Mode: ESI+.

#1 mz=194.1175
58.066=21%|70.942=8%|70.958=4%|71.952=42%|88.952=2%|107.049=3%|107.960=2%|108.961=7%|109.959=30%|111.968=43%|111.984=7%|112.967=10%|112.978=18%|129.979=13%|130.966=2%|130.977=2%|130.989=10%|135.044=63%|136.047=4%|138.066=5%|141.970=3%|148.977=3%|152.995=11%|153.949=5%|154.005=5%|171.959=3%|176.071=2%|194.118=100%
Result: Ion formula C11H16NO2+; adduct and structure open. Eluted at 310 s.

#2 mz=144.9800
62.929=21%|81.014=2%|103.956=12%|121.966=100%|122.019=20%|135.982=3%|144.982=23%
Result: Reads as inorganic or metal-containing ion. (p = 0.80). Eluted at 310 s.

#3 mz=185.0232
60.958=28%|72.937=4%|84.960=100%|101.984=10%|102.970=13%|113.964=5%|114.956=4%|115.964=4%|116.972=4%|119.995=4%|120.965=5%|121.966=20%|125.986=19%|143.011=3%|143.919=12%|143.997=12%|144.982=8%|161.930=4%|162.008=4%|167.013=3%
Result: Reads as inorganic or metal-containing ion. (p = 0.80). Eluted at 311 s.

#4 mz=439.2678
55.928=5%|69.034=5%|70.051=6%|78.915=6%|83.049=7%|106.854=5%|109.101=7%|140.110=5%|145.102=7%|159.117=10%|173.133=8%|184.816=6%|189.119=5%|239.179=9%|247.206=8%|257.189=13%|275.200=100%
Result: Tentative composition C24H39O7+. A better scan would help confirm this. (p = 0.75). Eluted at 311 s.
Annotated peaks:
  m/z 69.034 C4H5O+
  m/z 83.049 C5H7O+
  m/z 109.101 C8H13+
  m/z 145.102 C11H13+
  m/z 159.117 C12H15+
  m/z 173.133 C13H17+
  m/z 239.179 C18H23+
  m/z 247.206 C17H27O+ (C7H12O6 lost)
  m/z 257.189 C18H25O+ (C6H14O6 lost)
  m/z 275.200 C18H27O2+ (C6H12O5 lost)

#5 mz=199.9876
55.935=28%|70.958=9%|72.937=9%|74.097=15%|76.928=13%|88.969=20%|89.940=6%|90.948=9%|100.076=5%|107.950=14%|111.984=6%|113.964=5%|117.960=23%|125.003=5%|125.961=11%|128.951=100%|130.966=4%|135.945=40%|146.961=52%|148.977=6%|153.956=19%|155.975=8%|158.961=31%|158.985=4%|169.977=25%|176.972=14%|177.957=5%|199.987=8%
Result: Reads as inorganic or metal-containing ion. (p = 0.80). Eluted at 312 s.

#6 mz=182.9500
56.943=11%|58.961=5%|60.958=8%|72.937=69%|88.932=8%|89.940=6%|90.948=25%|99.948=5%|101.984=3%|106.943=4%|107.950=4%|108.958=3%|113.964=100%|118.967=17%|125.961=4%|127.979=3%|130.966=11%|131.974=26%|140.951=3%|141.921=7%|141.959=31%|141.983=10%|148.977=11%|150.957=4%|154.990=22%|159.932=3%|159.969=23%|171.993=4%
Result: Reads as inorganic or metal-containing ion. (p = 0.80). Eluted at 312 s.

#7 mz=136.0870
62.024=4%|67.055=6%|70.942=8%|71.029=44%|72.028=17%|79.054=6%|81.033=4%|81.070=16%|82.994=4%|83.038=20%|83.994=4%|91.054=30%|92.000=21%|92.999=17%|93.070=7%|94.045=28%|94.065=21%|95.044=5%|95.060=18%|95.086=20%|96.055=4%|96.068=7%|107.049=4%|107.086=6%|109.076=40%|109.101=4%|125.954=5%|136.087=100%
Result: Ion formula C7H10N3+; adduct and structure open. Eluted at 312 s.

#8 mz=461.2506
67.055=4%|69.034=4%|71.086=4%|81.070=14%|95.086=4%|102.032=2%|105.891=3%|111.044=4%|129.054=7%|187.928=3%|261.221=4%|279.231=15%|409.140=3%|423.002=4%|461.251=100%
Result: Tentative composition C24H38NaO7+. This ion alone may not settle the call. (p = 0.70). Eluted at 313 s.
Annotated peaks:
  m/z 67.055 C5H7+
  m/z 69.034 C4H5O+
  m/z 71.086 C5H11+
  m/z 81.070 C6H9+
  m/z 95.086 C7H11+
  m/z 111.044 C6H7O2+
  m/z 129.054 C6H9O3+
  m/z 261.221 C18H29O+
  m/z 279.231 C16H32NaO2+ (C8H6O5 lost)
  m/z 461.251 C24H38NaO7+ (precursor)

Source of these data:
Acquired on: Q Exactive
Method: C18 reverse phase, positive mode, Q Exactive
Run type: blank
Study: ONR Primary - plasma
Tags: sleep, GNPS, plasma, metabolomics
